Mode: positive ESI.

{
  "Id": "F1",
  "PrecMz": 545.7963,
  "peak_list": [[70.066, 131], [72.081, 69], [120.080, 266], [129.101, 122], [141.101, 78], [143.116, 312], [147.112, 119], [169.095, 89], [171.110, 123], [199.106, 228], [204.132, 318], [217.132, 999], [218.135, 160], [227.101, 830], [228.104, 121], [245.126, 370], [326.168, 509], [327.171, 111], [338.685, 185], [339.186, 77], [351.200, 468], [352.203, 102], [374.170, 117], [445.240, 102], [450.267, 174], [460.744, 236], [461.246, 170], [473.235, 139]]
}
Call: By mass alone: 72.081 C4H10N+, 70.066 C4H8N+. Retention 4.2 min.

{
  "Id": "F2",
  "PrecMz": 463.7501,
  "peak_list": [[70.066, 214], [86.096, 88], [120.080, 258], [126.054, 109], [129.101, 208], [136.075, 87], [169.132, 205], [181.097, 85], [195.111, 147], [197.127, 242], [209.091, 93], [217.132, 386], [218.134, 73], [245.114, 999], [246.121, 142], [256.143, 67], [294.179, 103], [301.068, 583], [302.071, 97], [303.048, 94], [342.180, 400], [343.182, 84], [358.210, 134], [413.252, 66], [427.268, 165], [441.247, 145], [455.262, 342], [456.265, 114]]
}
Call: By mass alone: 86.096 C5H12N+, 70.066 C4H8N+. Possible markers: 70.066 (proline immonium). Retention 4.1 min.

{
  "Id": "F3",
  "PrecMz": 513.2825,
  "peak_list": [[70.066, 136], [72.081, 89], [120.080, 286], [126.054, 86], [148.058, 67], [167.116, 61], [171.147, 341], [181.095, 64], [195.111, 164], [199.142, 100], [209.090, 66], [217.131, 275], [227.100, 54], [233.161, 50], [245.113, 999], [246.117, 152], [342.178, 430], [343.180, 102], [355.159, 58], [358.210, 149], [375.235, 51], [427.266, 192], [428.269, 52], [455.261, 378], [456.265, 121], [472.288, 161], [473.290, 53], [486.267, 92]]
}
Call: By mass alone: 72.081 C4H10N+, 70.066 C4H8N+. Retention 4.3 min.

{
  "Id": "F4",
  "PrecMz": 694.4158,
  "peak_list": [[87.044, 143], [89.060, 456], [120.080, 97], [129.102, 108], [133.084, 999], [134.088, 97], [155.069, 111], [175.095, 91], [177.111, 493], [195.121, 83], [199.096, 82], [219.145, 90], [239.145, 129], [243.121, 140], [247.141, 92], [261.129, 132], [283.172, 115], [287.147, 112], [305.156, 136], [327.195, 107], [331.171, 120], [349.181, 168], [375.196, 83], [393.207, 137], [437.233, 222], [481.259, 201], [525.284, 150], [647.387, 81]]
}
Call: By mass alone: 89.060 C4H9O2+, 87.044 C4H7O2+. Possible markers: 89.060 (polyethylene glycol unit). Retention 4.4 min.

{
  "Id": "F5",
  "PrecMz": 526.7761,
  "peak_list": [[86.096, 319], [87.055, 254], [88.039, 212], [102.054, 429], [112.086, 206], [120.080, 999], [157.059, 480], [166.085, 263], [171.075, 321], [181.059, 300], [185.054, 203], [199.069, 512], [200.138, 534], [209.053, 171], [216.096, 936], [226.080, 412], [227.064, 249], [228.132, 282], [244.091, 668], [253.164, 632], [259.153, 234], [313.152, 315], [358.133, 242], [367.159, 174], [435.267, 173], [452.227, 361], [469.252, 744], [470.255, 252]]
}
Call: By mass alone: 102.054 C4H8NO2+, 88.039 C3H6NO2+, 87.055 C3H7N2O+, 86.096 C5H12N+. Possible markers: 86.096 (leucine or isoleucine immonium). Retention 4.5 min.

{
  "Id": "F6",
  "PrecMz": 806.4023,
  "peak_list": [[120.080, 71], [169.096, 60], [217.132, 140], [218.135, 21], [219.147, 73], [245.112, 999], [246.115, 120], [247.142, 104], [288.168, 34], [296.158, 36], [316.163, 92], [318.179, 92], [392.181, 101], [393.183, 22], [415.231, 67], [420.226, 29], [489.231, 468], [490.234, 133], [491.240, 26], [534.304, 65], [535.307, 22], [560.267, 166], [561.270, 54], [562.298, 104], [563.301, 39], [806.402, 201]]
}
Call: Likely formula C41H55N7O10 ([M+H]+, ion C41H56N7O10+). Class: Carboxylic acids and derivatives. This scan alone may not settle the call. (p = 0.82). Retention 4.2 min.
Peaks:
120.080: C8H10N+
169.096: C8H13N2O2+
217.132: C13H17N2O+
806.402: precursor
Ranked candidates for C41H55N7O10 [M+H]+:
CC(NC(=O)C(NC(=O)C(N)Cc1ccccc1)C(C)C)C(=O)N1CCCC1C(=O)NC(Cc1ccccc1)C(=O)N1CCCC1C(=O)NC(CCC(=O)O)C(=O)O: 0.48
other: 0.52

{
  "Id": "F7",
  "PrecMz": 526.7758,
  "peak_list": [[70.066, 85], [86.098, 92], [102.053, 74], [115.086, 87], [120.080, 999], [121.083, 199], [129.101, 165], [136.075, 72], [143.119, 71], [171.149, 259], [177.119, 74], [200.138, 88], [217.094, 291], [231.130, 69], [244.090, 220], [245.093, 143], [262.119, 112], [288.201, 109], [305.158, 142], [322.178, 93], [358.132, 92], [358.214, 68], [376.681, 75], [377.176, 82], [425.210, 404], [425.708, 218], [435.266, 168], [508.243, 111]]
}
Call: By mass alone: 115.086 C5H11N2O+, 86.098 C5H12N+, 70.066 C4H8N+. Retention 4.3 min.

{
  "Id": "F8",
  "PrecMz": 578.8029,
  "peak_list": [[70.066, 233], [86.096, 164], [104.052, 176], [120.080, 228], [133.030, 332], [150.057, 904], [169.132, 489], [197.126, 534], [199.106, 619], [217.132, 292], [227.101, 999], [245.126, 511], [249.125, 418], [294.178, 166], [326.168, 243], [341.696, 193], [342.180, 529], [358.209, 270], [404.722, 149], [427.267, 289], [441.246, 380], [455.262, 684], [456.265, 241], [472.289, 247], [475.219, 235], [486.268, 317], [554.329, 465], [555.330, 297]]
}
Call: By mass alone: 86.096 C5H12N+, 70.066 C4H8N+. Possible markers: 86.096 (leucine or isoleucine immonium), 70.066 (proline immonium). Retention 4.5 min.

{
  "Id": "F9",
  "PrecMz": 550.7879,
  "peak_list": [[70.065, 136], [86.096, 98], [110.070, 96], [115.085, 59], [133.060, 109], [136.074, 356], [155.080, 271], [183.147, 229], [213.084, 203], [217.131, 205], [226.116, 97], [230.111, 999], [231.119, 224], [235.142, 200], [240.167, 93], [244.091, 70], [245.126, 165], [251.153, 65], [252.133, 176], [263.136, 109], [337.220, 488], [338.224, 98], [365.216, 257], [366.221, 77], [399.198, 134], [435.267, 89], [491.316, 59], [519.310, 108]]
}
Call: By mass alone: 115.085 C5H11N2O+, 86.096 C5H12N+, 70.065 C4H8N+. Retention 4.3 min.

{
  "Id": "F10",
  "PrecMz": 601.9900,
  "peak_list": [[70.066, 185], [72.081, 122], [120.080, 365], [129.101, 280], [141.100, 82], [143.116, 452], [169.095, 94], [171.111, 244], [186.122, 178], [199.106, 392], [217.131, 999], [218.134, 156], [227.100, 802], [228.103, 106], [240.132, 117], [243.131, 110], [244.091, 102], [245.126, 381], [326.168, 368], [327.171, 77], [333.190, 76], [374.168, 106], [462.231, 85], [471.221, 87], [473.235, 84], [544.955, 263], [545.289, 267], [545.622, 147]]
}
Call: By mass alone: 72.081 C4H10N+, 70.066 C4H8N+. Possible markers: 70.066 (proline immonium). Retention 4.2 min.

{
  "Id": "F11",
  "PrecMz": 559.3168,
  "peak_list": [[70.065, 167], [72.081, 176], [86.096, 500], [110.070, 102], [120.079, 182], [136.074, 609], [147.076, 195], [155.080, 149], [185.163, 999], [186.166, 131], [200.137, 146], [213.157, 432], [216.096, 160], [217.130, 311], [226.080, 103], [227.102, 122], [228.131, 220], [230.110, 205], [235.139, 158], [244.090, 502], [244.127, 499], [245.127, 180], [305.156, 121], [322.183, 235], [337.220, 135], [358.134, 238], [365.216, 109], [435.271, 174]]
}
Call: By mass alone: 86.096 C5H12N+, 72.081 C4H10N+, 70.065 C4H8N+. Possible markers: 86.096 (leucine or isoleucine immonium), 70.065 (proline immonium). Retention 4.3 min.

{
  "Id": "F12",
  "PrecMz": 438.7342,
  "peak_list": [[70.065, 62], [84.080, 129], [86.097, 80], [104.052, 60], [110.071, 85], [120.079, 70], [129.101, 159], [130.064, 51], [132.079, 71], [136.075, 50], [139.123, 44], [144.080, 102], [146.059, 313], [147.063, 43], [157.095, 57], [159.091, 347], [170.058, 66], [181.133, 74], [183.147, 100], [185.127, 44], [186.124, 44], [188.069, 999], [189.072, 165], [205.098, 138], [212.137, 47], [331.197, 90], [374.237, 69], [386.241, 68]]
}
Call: By mass alone: 86.097 C5H12N+, 84.080 C5H10N+, 70.065 C4H8N+. Retention 4.1 min.

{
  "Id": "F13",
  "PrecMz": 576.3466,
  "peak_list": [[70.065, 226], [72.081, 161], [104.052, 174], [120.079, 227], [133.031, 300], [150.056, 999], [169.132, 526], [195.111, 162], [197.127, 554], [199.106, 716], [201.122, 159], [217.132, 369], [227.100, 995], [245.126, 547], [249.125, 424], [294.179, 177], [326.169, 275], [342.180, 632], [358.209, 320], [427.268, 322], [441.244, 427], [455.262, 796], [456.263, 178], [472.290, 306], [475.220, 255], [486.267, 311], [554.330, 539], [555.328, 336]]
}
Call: By mass alone: 72.081 C4H10N+, 70.065 C4H8N+. Possible markers: 70.065 (proline immonium). Retention 4.5 min.

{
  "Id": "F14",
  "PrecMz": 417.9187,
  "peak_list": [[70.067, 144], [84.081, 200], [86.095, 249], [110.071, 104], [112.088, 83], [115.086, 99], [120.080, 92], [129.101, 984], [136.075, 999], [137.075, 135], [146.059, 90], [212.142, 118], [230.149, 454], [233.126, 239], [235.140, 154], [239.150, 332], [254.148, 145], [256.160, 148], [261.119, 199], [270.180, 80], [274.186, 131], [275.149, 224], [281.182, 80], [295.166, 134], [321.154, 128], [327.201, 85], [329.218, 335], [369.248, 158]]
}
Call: By mass alone: 115.086 C5H11N2O+, 86.095 C5H12N+, 84.081 C5H10N+, 70.067 C4H8N+. Possible markers: 86.095 (leucine or isoleucine immonium), 84.081 (lysine or pipecolate immonium). Retention 4.0 min.

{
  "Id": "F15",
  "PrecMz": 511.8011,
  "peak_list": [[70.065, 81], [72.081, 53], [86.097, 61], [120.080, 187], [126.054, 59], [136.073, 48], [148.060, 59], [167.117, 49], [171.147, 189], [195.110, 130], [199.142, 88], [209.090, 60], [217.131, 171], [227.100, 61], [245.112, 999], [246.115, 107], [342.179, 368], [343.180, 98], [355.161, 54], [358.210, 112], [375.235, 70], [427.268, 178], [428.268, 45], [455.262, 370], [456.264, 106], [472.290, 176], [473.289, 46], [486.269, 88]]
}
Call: By mass alone: 86.097 C5H12N+, 72.081 C4H10N+, 70.065 C4H8N+. Retention 4.3 min.

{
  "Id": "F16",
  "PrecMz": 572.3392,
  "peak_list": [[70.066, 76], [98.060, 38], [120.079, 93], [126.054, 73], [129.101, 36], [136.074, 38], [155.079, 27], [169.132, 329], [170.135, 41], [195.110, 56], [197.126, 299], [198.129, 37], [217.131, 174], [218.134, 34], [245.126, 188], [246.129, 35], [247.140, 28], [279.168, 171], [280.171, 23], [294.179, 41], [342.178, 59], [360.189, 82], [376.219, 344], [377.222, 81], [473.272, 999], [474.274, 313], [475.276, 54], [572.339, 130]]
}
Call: [M+H]+ of C30H45N5O6; a weak lead is CC(C)CC(NC(=O)C(Cc1ccccc1)NC(=O)C1CCCN1C(=O)C1CCCN1C(=O)C(N)C(C)C)C(=O)O or something close to it. Class: Polypeptides. (p = 0.55). Retention 4.3 min.
Peaks:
70.066: C4H8N+
120.079: C8H10N+
126.054: C6H8NO2+
473.272: C25H37N4O5+ (C5H9NO lost)
572.339: precursor
Ranked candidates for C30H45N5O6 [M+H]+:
CC(C)CC(NC(=O)C(Cc1ccccc1)NC(=O)C1CCCN1C(=O)C1CCCN1C(=O)C(N)C(C)C)C(=O)O: 0.55
CCC(C)C(NC(=O)C(Cc1ccccc1)NC(=O)C1CCCN1C(=O)C1CCCN1C(=O)C(N)C(C)C)C(=O)O (in silico): 0.05
other: 0.40

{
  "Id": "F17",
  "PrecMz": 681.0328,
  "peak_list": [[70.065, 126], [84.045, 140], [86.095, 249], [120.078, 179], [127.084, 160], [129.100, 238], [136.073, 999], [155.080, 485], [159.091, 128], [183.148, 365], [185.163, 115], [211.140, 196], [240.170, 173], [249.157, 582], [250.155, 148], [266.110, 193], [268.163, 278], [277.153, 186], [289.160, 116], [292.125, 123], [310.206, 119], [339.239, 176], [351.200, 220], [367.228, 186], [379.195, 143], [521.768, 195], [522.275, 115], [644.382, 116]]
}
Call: By mass alone: 86.095 C5H12N+, 84.045 C4H6NO+, 70.065 C4H8N+. Possible markers: 86.095 (leucine or isoleucine immonium). Retention 4.2 min.

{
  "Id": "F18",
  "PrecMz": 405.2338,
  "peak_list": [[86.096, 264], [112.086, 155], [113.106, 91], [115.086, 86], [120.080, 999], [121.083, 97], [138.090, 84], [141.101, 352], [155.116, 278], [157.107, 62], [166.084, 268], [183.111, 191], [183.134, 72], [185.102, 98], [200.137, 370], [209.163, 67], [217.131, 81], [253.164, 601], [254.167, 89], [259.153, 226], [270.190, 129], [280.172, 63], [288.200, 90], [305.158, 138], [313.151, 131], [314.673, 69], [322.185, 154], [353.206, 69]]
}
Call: By mass alone: 115.086 C5H11N2O+, 113.106 C6H13N2+, 86.096 C5H12N+. Possible markers: 86.096 (leucine or isoleucine immonium). Candidate ion formulas, none certain: C17H33N4O7+ (score 0.31, explains 97%). Retention 4.5 min.

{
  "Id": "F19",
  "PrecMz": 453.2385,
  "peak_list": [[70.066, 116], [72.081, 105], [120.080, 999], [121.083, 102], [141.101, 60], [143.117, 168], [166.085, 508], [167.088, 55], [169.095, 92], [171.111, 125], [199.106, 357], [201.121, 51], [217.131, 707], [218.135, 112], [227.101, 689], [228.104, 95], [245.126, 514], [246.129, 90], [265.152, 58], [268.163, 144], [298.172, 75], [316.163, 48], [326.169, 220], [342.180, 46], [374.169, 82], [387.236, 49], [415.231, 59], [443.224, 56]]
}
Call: By mass alone: 72.081 C4H10N+, 70.066 C4H8N+. Retention 4.6 min.

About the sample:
Source given for the study: food metagenome
Acquired on: maXis
Setting: solid material, frozen
Material: Burrito_with_beans_meatless
Food category: food_source_complex
Method: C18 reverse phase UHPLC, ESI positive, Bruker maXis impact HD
Extract: ethanol-water (19:1)
Project: GFOP - Food - Beverage - Data set 1
Keywords: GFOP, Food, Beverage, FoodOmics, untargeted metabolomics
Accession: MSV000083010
